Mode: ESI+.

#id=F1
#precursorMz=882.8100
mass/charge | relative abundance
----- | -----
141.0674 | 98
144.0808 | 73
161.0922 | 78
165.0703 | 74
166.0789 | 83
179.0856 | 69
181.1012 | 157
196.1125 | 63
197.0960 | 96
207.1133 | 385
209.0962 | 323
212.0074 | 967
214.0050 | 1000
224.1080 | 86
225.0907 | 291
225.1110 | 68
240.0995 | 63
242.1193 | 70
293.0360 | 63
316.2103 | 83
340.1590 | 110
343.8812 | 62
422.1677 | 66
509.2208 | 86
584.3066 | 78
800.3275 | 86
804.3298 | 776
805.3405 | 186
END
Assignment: By mass alone: 161.0922 C6H13N2O3+, 144.0808 C10H10N+. Formula: undetermined. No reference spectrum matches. Observed at 11.7 min.

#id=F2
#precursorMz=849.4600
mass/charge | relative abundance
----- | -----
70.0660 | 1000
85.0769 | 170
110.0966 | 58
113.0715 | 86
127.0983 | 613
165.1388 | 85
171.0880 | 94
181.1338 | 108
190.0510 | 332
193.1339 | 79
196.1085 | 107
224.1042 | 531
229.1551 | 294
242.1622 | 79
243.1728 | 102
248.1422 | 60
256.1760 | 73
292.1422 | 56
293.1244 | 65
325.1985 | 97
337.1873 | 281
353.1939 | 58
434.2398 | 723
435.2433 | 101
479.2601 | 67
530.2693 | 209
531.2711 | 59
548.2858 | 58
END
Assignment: By mass alone: 171.0880 C6H11N4O2+, 165.1388 C10H17N2+, 127.0983 C5H11N4+, 113.0715 C5H9N2O+, 110.0966 C7H12N+, 85.0769 C4H9N2+, 70.0660 C4H8N+. Commonly read as 70.0660 (proline immonium), though other structures fit. Formula: undetermined. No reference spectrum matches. Observed at 6.9 min.

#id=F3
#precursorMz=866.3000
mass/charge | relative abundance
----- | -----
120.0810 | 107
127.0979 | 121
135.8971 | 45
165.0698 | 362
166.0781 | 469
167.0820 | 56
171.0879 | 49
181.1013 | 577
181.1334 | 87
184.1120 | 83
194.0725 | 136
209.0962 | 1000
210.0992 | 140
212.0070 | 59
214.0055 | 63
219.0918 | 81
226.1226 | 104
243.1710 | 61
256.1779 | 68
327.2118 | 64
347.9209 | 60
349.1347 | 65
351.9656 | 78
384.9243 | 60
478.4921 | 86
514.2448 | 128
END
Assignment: By mass alone: 127.0979 C5H11N4+, 120.0810 C8H10N+. Formula: undetermined. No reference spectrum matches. Observed at 11.8 min.

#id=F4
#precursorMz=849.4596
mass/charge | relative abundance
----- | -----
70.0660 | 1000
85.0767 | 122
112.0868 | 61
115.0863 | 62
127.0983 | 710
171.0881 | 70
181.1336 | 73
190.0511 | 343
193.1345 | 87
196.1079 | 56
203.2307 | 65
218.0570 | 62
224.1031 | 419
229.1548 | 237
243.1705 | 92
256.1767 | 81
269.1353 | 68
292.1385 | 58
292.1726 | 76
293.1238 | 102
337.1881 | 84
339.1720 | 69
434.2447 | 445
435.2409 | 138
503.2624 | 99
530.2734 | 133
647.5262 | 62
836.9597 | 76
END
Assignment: By mass alone: 171.0881 C6H11N4O2+, 127.0983 C5H11N4+, 112.0868 C5H10N3+, 85.0767 C4H9N2+, 70.0660 C4H8N+. Commonly read as 70.0660 (proline immonium), though other structures fit. Formula: undetermined. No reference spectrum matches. Observed at 6.9 min.

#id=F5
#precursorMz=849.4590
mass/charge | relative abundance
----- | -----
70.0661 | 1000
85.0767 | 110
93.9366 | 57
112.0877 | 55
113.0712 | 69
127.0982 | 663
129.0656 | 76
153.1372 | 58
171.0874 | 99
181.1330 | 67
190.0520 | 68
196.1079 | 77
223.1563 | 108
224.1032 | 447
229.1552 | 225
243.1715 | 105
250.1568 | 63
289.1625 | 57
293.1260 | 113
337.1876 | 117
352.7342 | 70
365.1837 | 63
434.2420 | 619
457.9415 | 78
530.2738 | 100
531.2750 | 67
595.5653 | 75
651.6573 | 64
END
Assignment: By mass alone: 127.0982 C5H11N4+, 113.0712 C5H9N2O+, 85.0767 C4H9N2+, 70.0661 C4H8N+. Commonly read as 70.0661 (proline immonium), though other structures fit. Formula: undetermined. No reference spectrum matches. Observed at 7.0 min.

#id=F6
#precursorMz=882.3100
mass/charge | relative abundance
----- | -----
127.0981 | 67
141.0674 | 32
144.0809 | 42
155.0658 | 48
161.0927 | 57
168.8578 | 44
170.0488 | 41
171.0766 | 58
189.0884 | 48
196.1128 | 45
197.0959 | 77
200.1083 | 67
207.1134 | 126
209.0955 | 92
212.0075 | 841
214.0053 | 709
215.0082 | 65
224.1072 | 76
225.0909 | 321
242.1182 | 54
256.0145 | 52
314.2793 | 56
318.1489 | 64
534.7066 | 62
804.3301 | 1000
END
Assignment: By mass alone: 171.0766 C7H11N2O3+, 161.0927 C6H13N2O3+, 127.0981 C5H11N4+. Formula: undetermined. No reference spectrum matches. Observed at 11.6 min.

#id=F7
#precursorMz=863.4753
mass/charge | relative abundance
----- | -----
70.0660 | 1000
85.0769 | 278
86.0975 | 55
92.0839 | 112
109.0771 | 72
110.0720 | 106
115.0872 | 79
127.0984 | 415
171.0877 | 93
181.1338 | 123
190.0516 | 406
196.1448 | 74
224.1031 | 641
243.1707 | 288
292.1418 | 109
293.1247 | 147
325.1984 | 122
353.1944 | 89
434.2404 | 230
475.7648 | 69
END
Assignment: By mass alone: 171.0877 C6H11N4O2+, 127.0984 C5H11N4+, 115.0872 C5H11N2O+, 109.0771 C6H9N2+, 86.0975 C5H12N+, 85.0769 C4H9N2+, 70.0660 C4H8N+. Commonly read as 70.0660 (proline immonium), though other structures fit. Formula: undetermined. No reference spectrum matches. Observed at 6.8 min.

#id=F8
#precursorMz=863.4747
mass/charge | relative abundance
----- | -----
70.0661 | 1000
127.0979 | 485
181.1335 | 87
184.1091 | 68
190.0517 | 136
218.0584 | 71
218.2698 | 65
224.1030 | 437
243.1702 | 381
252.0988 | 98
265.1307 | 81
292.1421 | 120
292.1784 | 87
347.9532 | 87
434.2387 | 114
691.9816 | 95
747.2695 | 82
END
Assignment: By mass alone: 127.0979 C5H11N4+, 70.0661 C4H8N+. Commonly read as 70.0661 (proline immonium), though other structures fit. Formula: undetermined. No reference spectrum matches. Observed at 7.0 min.

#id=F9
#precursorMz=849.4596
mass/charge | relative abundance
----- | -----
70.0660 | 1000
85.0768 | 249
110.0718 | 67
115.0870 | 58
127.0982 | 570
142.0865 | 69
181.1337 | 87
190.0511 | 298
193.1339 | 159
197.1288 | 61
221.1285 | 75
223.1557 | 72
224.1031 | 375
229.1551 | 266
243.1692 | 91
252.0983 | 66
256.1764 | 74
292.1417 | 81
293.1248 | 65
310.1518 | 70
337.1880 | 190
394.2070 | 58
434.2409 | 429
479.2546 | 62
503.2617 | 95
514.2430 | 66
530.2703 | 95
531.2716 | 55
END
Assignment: By mass alone: 127.0982 C5H11N4+, 115.0870 C5H11N2O+, 110.0718 C5H8N3+, 85.0768 C4H9N2+, 70.0660 C4H8N+. Commonly read as 70.0660 (proline immonium), though other structures fit. Formula: undetermined. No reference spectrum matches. Observed at 6.9 min.

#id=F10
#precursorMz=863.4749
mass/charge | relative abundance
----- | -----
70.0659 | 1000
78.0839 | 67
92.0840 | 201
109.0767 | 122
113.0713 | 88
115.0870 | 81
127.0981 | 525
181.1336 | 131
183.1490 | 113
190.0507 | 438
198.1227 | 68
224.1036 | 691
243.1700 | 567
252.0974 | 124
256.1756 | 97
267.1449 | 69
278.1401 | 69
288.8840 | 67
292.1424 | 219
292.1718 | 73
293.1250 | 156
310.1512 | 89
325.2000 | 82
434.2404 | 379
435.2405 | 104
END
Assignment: By mass alone: 127.0981 C5H11N4+, 115.0870 C5H11N2O+, 113.0713 C5H9N2O+, 109.0767 C6H9N2+, 70.0659 C4H8N+. Commonly read as 70.0659 (proline immonium), though other structures fit. Formula: undetermined. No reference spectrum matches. Observed at 6.9 min.

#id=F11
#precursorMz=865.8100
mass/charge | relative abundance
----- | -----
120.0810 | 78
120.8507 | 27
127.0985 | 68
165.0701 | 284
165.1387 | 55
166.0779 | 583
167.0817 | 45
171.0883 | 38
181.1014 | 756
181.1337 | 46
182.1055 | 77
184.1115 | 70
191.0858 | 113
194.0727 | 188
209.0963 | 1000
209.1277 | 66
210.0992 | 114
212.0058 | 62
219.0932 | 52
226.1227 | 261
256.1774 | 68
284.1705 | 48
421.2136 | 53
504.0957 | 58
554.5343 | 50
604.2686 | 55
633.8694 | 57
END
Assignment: By mass alone: 165.1387 C10H17N2+, 127.0985 C5H11N4+, 120.0810 C8H10N+. Formula: undetermined. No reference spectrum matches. Observed at 11.8 min.

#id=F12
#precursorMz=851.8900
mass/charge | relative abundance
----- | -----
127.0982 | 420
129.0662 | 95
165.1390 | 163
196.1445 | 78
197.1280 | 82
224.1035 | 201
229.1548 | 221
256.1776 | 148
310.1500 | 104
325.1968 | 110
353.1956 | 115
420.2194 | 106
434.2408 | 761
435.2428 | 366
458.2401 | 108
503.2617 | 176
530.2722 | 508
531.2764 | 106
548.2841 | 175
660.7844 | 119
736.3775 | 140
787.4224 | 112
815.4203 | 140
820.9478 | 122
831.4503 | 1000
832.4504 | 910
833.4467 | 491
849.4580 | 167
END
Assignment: By mass alone: 165.1390 C10H17N2+, 129.0662 C5H9N2O2+, 127.0982 C5H11N4+. Formula: undetermined. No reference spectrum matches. Observed at 10.9 min.

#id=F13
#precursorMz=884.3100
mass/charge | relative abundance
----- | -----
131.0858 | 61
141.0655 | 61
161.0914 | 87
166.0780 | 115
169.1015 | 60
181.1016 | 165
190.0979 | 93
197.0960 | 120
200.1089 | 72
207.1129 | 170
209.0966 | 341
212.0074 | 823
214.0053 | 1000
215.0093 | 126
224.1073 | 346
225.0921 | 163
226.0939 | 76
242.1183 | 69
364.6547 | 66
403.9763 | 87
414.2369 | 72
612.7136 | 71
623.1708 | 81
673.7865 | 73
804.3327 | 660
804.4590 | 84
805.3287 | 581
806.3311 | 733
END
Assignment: By mass alone: 169.1015 C13H13+, 131.0858 C10H11+. Formula: undetermined. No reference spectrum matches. Observed at 11.7 min.

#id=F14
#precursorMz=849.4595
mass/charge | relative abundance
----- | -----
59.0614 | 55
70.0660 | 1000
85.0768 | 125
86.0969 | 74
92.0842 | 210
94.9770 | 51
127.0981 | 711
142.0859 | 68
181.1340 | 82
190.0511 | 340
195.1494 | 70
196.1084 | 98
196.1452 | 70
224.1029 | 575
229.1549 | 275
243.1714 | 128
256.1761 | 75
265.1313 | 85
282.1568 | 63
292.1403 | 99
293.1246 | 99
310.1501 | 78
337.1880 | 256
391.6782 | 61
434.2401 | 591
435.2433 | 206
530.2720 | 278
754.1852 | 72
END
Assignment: By mass alone: 127.0981 C5H11N4+, 86.0969 C5H12N+, 85.0768 C4H9N2+, 70.0660 C4H8N+. Commonly read as 70.0660 (proline immonium), though other structures fit. Formula: undetermined. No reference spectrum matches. Observed at 7.0 min.

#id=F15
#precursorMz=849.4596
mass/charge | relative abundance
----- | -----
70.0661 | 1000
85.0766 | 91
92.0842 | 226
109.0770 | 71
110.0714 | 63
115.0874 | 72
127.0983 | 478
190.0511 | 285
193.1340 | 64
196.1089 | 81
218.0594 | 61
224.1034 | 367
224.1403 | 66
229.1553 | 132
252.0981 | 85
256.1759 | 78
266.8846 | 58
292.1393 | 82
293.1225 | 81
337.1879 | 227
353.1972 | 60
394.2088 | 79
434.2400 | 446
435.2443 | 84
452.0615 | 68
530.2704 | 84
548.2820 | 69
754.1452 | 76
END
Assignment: By mass alone: 127.0983 C5H11N4+, 115.0874 C5H11N2O+, 110.0714 C5H8N3+, 109.0770 C6H9N2+, 85.0766 C4H9N2+, 70.0661 C4H8N+. Commonly read as 70.0661 (proline immonium), though other structures fit. Formula: undetermined. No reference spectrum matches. Observed at 6.9 min.

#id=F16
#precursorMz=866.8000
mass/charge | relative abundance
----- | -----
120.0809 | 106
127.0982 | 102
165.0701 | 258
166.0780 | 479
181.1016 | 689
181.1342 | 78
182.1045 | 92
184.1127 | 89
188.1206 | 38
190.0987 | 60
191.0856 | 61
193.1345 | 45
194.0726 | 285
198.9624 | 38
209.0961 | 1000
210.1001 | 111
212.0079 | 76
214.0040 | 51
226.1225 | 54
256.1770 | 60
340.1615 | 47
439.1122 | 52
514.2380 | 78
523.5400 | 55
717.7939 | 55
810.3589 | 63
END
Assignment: By mass alone: 127.0982 C5H11N4+, 120.0809 C8H10N+. Formula: undetermined. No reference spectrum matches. Observed at 11.8 min.

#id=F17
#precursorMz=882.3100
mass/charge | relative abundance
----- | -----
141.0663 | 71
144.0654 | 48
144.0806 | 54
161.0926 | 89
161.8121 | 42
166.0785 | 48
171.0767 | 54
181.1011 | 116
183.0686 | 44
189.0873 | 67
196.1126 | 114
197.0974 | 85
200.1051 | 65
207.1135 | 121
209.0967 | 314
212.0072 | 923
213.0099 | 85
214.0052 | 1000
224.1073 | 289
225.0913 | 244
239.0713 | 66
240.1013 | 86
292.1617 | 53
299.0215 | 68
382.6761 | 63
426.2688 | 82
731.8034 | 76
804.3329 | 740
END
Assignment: By mass alone: 171.0767 C7H11N2O3+, 161.0926 C6H13N2O3+, 141.0663 C6H9N2O2+. Formula: undetermined. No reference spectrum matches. Observed at 11.7 min.

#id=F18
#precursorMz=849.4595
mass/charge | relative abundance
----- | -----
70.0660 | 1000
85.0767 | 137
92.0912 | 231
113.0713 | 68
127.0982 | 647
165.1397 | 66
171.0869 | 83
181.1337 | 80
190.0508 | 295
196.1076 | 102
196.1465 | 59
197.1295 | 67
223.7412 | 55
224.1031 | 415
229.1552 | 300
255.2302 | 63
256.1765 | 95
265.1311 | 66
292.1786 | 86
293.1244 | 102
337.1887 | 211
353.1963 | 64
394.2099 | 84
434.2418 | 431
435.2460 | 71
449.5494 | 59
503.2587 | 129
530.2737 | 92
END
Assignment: By mass alone: 165.1397 C10H17N2+, 127.0982 C5H11N4+, 113.0713 C5H9N2O+, 85.0767 C4H9N2+, 70.0660 C4H8N+. Commonly read as 70.0660 (proline immonium), though other structures fit. Formula: undetermined. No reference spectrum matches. Observed at 7.0 min.

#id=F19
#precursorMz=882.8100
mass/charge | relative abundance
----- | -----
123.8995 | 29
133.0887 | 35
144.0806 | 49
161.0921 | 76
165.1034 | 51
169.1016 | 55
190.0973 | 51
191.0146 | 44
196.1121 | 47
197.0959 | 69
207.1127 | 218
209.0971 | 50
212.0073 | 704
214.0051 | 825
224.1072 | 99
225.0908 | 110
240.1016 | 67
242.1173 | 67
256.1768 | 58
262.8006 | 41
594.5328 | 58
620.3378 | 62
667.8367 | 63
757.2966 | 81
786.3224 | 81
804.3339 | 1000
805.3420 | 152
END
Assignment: By mass alone: 169.1016 C13H13+, 165.1034 C9H13N2O+, 161.0921 C6H13N2O3+. Formula: undetermined. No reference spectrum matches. Observed at 11.5 min.

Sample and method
Organism or sample type: Theonella swinhoei
Acquired on: Q Exactive
Preparation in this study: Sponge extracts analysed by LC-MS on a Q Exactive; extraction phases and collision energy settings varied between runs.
Extract: 3-phase extraction
Project: Theonella swinhoei (white chemotype)
